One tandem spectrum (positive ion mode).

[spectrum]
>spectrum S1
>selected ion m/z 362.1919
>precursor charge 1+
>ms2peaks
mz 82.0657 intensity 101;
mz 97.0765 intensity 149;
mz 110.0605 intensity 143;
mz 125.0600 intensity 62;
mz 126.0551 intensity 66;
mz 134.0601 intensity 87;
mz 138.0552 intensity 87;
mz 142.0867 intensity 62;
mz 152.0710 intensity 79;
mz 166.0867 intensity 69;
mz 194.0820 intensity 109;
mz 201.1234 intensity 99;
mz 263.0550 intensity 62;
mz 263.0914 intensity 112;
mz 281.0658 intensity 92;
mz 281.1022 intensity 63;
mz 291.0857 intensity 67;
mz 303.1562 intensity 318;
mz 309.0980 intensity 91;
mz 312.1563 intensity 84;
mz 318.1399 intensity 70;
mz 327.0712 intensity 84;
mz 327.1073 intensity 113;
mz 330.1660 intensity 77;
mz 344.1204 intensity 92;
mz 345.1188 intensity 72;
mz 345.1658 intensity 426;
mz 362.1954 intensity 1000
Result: Best ion formula, uncertain: C15H28N3O7+. This scan alone may not settle the call. Confidence 0.82. Retention 1.0 min.

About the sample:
Source given for the study: environmental samples
Acquired on: Q Exactive
Preparation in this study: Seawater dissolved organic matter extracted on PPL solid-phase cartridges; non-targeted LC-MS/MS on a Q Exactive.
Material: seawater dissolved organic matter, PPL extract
Extract: PPL solid-phase extraction
Setting: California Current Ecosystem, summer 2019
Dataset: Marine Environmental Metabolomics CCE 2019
